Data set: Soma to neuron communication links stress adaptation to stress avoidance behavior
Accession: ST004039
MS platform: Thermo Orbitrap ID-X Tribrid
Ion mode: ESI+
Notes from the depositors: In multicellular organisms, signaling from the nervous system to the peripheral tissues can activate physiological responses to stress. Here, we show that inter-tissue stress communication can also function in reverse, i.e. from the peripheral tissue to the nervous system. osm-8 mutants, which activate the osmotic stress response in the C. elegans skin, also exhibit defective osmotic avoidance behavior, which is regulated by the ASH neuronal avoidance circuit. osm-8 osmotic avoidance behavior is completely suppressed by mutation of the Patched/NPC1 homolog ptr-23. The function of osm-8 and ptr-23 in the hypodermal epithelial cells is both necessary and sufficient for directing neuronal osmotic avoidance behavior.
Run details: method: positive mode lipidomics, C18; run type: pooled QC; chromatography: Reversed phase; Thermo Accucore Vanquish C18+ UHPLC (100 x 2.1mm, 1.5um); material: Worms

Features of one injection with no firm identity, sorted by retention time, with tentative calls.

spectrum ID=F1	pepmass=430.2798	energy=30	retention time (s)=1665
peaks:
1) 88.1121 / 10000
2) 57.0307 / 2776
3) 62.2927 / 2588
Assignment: Best ion formula, uncertain: C22H40NO7+. This ion alone may not settle the call. Confidence 0.67. The spectrum may be mixed.
Peak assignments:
  88.1121 = C5H14N+

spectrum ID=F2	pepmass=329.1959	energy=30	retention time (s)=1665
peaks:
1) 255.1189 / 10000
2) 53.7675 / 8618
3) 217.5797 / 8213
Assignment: Best ion formula, uncertain: C17H29O6+. This ion alone may not settle the call. Much of the strong signal is not assigned to this ion. The spectrum may be mixed.

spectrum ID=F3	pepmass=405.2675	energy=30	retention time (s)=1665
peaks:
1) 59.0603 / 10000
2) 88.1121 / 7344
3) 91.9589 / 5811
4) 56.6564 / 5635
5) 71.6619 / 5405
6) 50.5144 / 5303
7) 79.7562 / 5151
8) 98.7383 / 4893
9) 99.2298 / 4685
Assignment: Best ion formula, uncertain: C20H38NO7+. What was isolated is the M+1 isotope of that ion. The spectrum may be mixed.

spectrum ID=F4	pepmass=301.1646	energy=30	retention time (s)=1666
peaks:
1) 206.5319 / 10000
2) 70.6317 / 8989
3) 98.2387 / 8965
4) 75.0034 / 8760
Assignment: Ion formula C15H25O6+; adduct and structure open. This ion alone may not settle the call. Much of the strong signal is not assigned to this ion.

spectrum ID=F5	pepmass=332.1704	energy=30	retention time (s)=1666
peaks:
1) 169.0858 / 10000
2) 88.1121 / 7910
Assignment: Best ion formula, uncertain: C15H26NO7+. Confidence 0.66. The spectrum may be mixed.
Peak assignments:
  88.1121 = C5H14N+
  169.0858 = C9H13O3+ (loss of C6H13NO4)

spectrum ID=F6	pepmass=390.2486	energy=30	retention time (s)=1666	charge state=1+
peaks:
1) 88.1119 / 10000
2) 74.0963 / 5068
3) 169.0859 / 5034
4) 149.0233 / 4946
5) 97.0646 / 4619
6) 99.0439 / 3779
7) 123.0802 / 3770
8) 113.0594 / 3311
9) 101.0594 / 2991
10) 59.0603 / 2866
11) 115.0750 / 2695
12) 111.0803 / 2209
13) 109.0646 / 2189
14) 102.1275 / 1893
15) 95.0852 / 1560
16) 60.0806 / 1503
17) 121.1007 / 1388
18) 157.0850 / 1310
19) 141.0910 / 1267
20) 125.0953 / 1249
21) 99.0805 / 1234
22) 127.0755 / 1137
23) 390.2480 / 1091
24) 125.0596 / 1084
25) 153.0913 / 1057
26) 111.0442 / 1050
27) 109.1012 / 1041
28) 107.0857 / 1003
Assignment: Best ion formula, uncertain: C19H36NO7+. A better scan would help confirm this. Confidence 0.83.
Peak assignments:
  60.0806 = C3H10N+
  74.0963 = C4H12N+
  88.1119 = C5H14N+
  95.0852 = C7H11+
  97.0646 = C6H9O+
  99.0439 = C5H7O2+
  99.0805 = C6H11O+
  101.0594 = C5H9O2+
  102.1275 = C6H16N+
  107.0857 = C8H11+
  109.0646 = C7H9O+
  109.1012 = C8H13+
  111.0442 = C6H7O2+
  111.0803 = C7H11O+
  113.0594 = C6H9O2+
  115.0750 = C6H11O2+
  121.1007 = C9H13+
  123.0802 = C8H11O+
  125.0596 = C7H9O2+
  125.0953 = C8H13O+
  127.0755 = C7H11O2+
  141.0910 = C8H13O2+
  149.0233 = C8H5O3+
  153.0913 = C9H13O2+
  157.0850 = C8H13O3+
  169.0859 = C9H13O3+
  390.2480 = C19H36NO7+ (precursor)

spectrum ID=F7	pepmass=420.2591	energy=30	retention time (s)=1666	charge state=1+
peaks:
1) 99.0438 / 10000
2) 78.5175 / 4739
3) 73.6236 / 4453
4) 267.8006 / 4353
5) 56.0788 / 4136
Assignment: Best ion formula, uncertain: C20H38NO8+. Much of the strong signal is not assigned to this ion.

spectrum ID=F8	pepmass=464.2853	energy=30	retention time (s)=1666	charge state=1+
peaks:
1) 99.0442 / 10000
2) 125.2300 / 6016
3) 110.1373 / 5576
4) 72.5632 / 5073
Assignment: Best ion formula, uncertain: C22H42NO9+. A better scan would help confirm this. Much of the strong signal is not assigned to this ion.

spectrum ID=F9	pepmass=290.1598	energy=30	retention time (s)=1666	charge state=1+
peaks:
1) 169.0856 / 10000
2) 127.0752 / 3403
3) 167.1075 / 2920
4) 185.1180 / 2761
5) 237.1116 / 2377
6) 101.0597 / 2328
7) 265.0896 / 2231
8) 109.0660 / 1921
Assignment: C13H24NO6+; most likely C13H20O6 as [M+NH4]+. No structure assigned. Confidence 0.81. The spectrum may be mixed.
Peak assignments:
  101.0597 = C5H9O2+ (loss of C8H15NO4)
  127.0752 = C7H11O2+ (loss of C6H13NO4)
  169.0856 = C9H13O3+ (loss of C4H11NO3)
  237.1116 = C13H17O4+ (loss of 2 H2O + NH3)

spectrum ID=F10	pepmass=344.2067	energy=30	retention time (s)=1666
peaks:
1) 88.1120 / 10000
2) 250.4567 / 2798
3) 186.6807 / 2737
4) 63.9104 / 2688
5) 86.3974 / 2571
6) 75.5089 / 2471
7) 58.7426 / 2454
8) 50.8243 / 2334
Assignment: Best ion formula, uncertain: C17H30NO6+. A better scan would help confirm this. Much of the strong signal is not assigned to this ion. The spectrum may be mixed.

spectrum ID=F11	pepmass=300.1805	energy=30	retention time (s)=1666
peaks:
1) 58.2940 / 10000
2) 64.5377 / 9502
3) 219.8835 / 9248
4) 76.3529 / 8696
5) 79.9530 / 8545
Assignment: Best ion formula, uncertain: C15H26NO5+. A better scan would help confirm this. Much of the strong signal is not assigned to this ion.

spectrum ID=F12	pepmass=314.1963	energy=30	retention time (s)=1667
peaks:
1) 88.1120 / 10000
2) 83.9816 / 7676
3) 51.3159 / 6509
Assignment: Best ion formula, uncertain: C16H28NO5+. This ion alone may not settle the call. Much of the strong signal is not assigned to this ion. The spectrum may be mixed.

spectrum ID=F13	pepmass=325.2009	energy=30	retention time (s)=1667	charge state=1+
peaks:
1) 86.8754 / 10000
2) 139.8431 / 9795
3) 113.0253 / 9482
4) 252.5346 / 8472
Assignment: Ion formula C18H29O5+; adduct and structure open. A better scan would help confirm this. Much of the strong signal is not assigned to this ion.

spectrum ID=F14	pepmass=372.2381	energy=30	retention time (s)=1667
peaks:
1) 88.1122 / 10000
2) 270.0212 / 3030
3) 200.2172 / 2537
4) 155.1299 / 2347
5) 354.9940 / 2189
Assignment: Best ion formula, uncertain: C19H34NO6+. This ion alone may not settle the call. Confidence 0.73. The spectrum may be mixed.
Peak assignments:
  88.1122 = C5H14N+

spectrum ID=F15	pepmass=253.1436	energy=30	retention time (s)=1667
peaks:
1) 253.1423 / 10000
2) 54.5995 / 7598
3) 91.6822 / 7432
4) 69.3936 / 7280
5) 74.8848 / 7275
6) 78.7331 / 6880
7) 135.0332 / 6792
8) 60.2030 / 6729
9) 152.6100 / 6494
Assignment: Best ion formula, uncertain: C14H21O4+. This ion alone may not settle the call. Much of the strong signal is not assigned to this ion. The spectrum may be mixed.

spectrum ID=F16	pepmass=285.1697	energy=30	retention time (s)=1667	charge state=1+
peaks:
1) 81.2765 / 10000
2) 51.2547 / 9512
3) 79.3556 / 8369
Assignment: Best ion formula, uncertain: C15H25O5+. This ion alone may not settle the call. Much of the strong signal is not assigned to this ion.

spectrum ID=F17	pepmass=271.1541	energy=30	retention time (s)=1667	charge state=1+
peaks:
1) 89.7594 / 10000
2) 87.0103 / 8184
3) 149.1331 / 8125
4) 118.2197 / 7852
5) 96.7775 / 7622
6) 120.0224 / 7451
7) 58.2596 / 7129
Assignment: Best ion formula, uncertain: C14H23O5+. A better scan would help confirm this. Much of the strong signal is not assigned to this ion. The spectrum may be mixed.

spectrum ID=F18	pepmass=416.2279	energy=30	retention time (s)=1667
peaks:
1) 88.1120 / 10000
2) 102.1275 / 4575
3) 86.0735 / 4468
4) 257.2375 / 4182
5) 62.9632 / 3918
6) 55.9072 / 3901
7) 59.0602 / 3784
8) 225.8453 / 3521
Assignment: Best ion formula, uncertain: C20H34NO8+. This ion alone may not settle the call. The spectrum may be mixed.

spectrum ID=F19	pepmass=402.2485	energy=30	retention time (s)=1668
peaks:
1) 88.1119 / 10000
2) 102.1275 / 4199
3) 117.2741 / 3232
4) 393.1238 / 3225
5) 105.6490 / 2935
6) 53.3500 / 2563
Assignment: Best ion formula, uncertain: C20H36NO7+. A better scan would help confirm this. Confidence 0.71. The spectrum may be mixed.
Peak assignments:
  88.1119 = C5H14N+
  102.1275 = C6H16N+
